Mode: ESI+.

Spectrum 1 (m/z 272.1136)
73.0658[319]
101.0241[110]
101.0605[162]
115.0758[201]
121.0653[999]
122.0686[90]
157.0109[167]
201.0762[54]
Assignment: Fragments with one fitting formula: 121.0653 C8H9O+, 115.0758 C6H11O2+, 101.0605 C5H9O2+, 101.0241 C4H5O3+. Observed at 3.6 min.

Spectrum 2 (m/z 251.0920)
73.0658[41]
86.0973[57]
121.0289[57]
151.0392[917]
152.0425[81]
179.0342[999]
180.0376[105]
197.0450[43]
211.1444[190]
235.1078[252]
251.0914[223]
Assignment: Fragments with one fitting formula: 86.0973 C5H12N+. Candidate ion formulas, none certain: C13H15O5+ (61% of fragment height). Observed at 3.6 min.

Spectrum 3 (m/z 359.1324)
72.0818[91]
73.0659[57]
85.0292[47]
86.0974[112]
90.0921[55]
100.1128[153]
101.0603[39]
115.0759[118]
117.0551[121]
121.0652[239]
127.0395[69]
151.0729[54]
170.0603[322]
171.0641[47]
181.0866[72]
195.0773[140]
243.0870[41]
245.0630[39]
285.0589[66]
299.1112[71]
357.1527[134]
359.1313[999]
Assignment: Precursor loses C2H4O2 to 299.1112. Fragments with one fitting formula: 127.0395 C6H7O3+, 121.0652 C8H9O+, 117.0551 C5H9O3+, 115.0759 C6H11O2+, 101.0603 C5H9O2+, 100.1128 C6H14N+, 90.0921 C4H12NO+, 86.0974 C5H12N+, 85.0292 C4H5O2+. Observed at 3.6 min.

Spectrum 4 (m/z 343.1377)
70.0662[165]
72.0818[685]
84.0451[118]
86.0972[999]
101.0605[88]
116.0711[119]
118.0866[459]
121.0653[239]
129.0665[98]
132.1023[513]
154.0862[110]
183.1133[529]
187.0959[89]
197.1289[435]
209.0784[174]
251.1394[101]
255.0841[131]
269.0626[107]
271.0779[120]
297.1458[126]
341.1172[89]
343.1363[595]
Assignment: Fragments with one fitting formula: 132.1023 C6H14NO2+, 129.0665 C5H9N2O2+, 121.0653 C8H9O+, 118.0866 C5H12NO2+, 116.0711 C5H10NO2+, 101.0605 C5H9O2+, 86.0972 C5H12N+, 84.0451 C4H6NO+. Observed at 3.6 min.

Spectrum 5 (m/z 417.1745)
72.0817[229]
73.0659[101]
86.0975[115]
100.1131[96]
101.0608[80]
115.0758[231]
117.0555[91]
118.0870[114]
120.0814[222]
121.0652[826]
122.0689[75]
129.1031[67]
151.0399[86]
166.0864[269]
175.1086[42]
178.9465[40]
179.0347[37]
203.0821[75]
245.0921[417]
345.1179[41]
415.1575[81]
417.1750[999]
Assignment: Fragments with one fitting formula: 129.1031 C6H13N2O+, 121.0652 C8H9O+, 120.0814 C8H10N+, 118.0870 C5H12NO2+, 117.0555 C5H9O3+, 115.0758 C6H11O2+, 100.1131 C6H14N+, 86.0975 C5H12N+, 72.0817 C4H10N+. Observed at 3.6 min.

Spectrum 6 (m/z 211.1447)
70.0662[163] = C4H8N+
72.0818[33] = C4H10N+
86.0972[295] = C5H12N+
87.1005[14]
98.0608[43] = C5H8NO+
114.0917[18] = C6H12NO+ loss of C5H7NO
120.0812[170] = C8H10N+ loss of C3H9NO2
121.0846[58]
127.0394[28]
138.1281[14] = C9H16N+ loss of C2H3NO2
139.0757[56] = C8H11O2+ loss of C3H8N2
153.0184[15]
153.0911[20] = C9H13O2+ loss of C2H6N2
155.1542[22] = C9H19N2+ loss of C2O2
166.0863[45] = C9H12NO2+ loss of C2H7N
167.0899[18]
168.1385[17] = C10H18NO+ loss of HNCO
183.1495[112] = C10H19N2O+ loss of CO
185.1656[15]
211.1444[999] = C11H19N2O2+ (precursor)
Assignment: Likely Cyclo(proline-leucine), CC(C)CC1NC(=O)C2CCCN2C1=O or a close isomer (C11H18N2O2, [M+H]+). Class: Carboxylic acids and derivatives. Observed at 3.6 min.
Candidates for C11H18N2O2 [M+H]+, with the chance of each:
  Cyclo(proline-leucine), CC(C)CC1NC(=O)C2CCCN2C1=O: 0.44
  other: 0.56

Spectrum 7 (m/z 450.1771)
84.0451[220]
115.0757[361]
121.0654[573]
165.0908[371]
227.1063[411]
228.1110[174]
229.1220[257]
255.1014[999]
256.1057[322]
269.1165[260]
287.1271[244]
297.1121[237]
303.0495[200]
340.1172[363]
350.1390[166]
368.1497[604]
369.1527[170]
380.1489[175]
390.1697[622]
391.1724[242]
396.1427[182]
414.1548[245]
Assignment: Fragments with one fitting formula: 121.0654 C8H9O+, 115.0757 C6H11O2+, 84.0451 C4H6NO+. Observed at 3.6 min.

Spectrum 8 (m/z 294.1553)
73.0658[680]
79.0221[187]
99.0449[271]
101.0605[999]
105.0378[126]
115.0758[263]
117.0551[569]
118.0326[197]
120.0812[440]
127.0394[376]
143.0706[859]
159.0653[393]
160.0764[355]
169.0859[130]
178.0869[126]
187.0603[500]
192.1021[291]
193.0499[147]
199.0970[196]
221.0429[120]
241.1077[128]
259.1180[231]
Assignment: Precursor loses H2O + NH3 to 259.1180. Fragments with one fitting formula: 143.0706 C7H11O3+, 117.0551 C5H9O3+, 115.0758 C6H11O2+, 101.0605 C5H9O2+, 99.0449 C5H7O2+. Observed at 3.6 min.

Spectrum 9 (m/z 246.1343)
60.0455[59] = C2H6NO+
67.0552[100] = C5H7+
70.0662[61] = C4H8N+
73.0658[72] = C4H9O+
84.0816[260] = C5H10N+
85.0292[138] = C4H5O2+
85.0656[116] = C5H9O+
86.0972[209] = C5H12N+
101.0240[42] = C4H5O3+
101.0604[65] = C5H9O2+
102.0920[142] = C5H12NO+
113.0601[166] = C6H9O2+
120.0812[66] = C8H10N+
126.0918[277] = C7H12NO+
131.0342[46] = C5H7O4+
134.9792[59]
144.1022[999] = C7H14NO2+
145.1057[76]
152.9893[63]
186.1128[358] = C9H16NO3+ loss of C2H4O2
187.1162[42]
204.1235[44] = C9H18NO4+ loss of C2H2O
Assignment: Tentative composition C11H20NO5+. The call may need more than this one scan. Observed at 3.6 min.
Candidates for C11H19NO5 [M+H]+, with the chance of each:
  CC(C)CC(C(=O)O)N1CC(O)CC1C(=O)O: 0.24
  other: 0.76

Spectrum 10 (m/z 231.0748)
71.0138[196] = C3H3O2+
71.0502[358] = C4H7O+
73.0658[345] = C4H9O+
84.0816[481] = C5H10N+
86.0973[724]
87.0450[204] = C4H7O2+
101.0241[294] = C4H5O3+
101.0605[252] = C5H9O2+
111.0446[159] = C6H7O2+
111.0809[229] = C7H11O+
113.0602[486] = C6H9O2+
113.9641[191]
115.0394[502] = C5H7O3+
117.0552[280] = C5H9O3+
132.1026[188]
152.0531[326]
170.0271[607]
186.0046[634]
187.0605[155] = C9H10NNaO2+•
188.0686[999] = C9H11NNaO2+ loss of HNCO
214.0502[192]
231.0719[252] = C10H12N2NaO3+ (precursor)
Assignment: [M+Na]+ of C10H12N2O3; best candidate, uncertain: N-carbamoylphenylalanine, NC(=O)NC(Cc1ccccc1)C(=O)O. This ion alone may not settle the call. Observed at 3.6 min.

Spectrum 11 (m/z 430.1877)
70.0662[683] = C4H8N+
73.0657[231] = C4H9O+
84.0453[175] = C4H6NO+
86.0973[459] = C5H12N+
87.0448[166] = C4H7O2+
89.0605[242] = C4H9O2+
101.0601[250] = C5H9O2+
115.0757[422] = C6H11O2+
116.0708[224] = C5H10NO2+
120.0809[261] = C8H10N+
121.0653[385] = C8H9O+
133.0865[177] = C6H13O3+
151.0387[208] = C8H7O3+
170.0446[234] = C7H8NO4+
188.0703[164] = C11H10NO2+
227.1071[359] = C15H15O2+
255.1016[999] = C16H15O3+
256.1042[181]
259.0598[302] = C14H11O5+
287.1282[388] = C17H19O4+
289.0284[184]
299.0927[271] = C17H15O5+
Assignment: Tentative composition C23H28NO7+. A better scan would help confirm this. Observed at 3.6 min.

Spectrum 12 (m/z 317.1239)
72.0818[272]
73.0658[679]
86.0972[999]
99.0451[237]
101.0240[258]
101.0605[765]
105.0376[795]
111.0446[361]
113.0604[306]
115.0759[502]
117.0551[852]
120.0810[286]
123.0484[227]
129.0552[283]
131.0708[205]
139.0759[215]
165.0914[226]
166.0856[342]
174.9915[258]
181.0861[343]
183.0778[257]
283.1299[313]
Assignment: Fragments with one fitting formula: 131.0708 C6H11O3+, 129.0552 C6H9O3+, 120.0810 C8H10N+, 117.0551 C5H9O3+, 115.0759 C6H11O2+, 113.0604 C6H9O2+, 111.0446 C6H7O2+, 101.0605 C5H9O2+, 101.0240 C4H5O3+, 99.0451 C5H7O2+, 86.0972 C5H12N+, 73.0658 C4H9O+. Observed at 3.6 min.

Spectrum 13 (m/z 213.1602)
69.0709[122] = C5H9+
70.0661[245] = C4H8N+
72.0818[241] = C4H10N+
73.0658[90] = C4H9O+
86.0972[609] = C5H12N+
87.0448[55] = C4H7O2+
87.1004[47]
98.0607[67] = C5H8NO+
101.0604[145] = C5H9O2+
114.0918[52] = C6H12NO+ loss of C5H9NO
115.0393[66]
129.0550[62]
139.0757[206] = C8H11O2+ loss of C3H10N2
140.1437[84] = C9H18N+ loss of C2H3NO2
153.0910[77] = C9H13O2+ loss of C2H8N2
155.0703[128]
168.1384[113] = C10H18NO+ loss of CH3NO
183.1495[128] = C10H19N2O+ loss of CH2O
185.1653[86] = C10H21N2O+ loss of CO
211.1444[999]
213.1603[500] = C11H21N2O2+ (precursor)
Assignment: Ion C11H21N2O2+, likely [M+H]+ of C11H20N2O2; structure open. Class: Carboxylic acids and derivatives. Observed at 3.6 min.
Candidates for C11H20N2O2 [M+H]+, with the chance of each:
  3-[(2S)-butan-2-yl]-6-propan-2-ylpiperazine-2,5-dione, CCC(C)C1NC(=O)C(C(C)C)NC1=O: 0.12
  other: 0.88

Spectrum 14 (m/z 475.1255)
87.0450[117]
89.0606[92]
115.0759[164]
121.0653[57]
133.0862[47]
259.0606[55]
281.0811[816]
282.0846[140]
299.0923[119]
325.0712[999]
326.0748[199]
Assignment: Fragments with one fitting formula: 121.0653 C8H9O+, 115.0759 C6H11O2+, 89.0606 C4H9O2+, 87.0450 C4H7O2+. Observed at 3.6 min.

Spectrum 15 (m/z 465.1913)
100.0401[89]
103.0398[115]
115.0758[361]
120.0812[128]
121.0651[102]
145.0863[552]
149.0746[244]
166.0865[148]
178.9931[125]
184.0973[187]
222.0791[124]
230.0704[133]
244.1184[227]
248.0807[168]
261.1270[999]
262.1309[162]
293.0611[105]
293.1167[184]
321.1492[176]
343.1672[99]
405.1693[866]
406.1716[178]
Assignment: Fragments with one fitting formula: 145.0863 C7H13O3+, 121.0651 C8H9O+, 120.0812 C8H10N+, 115.0758 C6H11O2+, 103.0398 C4H7O3+, 100.0401 C4H6NO2+. Observed at 3.6 min.

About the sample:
Organism or sample type: Fusarium fujikuroi
Mass spectrometer: Q Exactive
Medium: low-nitrogen ICI medium (6 mM NH4NO3)
Treatment: conditioned medium of R. solanacearum GMI1000 (ralsolamycin producer)
Material: culture extract
Title: Fusarium
Repository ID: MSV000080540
